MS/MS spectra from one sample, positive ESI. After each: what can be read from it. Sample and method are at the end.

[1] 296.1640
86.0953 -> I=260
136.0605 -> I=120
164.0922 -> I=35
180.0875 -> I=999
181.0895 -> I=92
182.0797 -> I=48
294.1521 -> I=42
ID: Fragments with one fitting formula: 136.0605 C5H6N5+, 86.0953 C5H12N+. Possible markers: 86.0953 (leucine or isoleucine immonium). Elutes at 1.3 min.

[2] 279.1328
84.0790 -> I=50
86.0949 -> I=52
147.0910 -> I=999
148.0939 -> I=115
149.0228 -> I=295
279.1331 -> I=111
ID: [M+H]+ of C14H18N2O4; best candidate, uncertain: alpha-ribazole, Cc1cc2ncn(C3OC(CO)C(O)C3O)c2cc1C. Likely class: Nucleoside and nucleotide analogues. (p = 0.55). Elutes at 2.2 min.
Possible structures for C14H18N2O4 [M+H]+ (probability): alpha-ribazole, Cc1cc2ncn(C3OC(CO)C(O)C3O)c2cc1C (0.55); something else (0.45)
Fragment ions: m/z 86.0949 C5H12N+; m/z 147.0910 C9H11N2+; m/z 149.0228 C8H5O3+; m/z 279.1331 C14H19N2O4+ (precursor)

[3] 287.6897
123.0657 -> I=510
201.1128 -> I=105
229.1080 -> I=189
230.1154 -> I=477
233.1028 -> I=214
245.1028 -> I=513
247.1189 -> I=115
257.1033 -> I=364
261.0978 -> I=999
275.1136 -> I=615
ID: Not annotated. Elutes at 2.4 min.

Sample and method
Organism or sample type: Burkholderia cenocepacia
MS platform: impact II
This injection: strain: J2315; medium: synthetic CF sputum medium (SCFM2); method: positive mode, impact II
Study: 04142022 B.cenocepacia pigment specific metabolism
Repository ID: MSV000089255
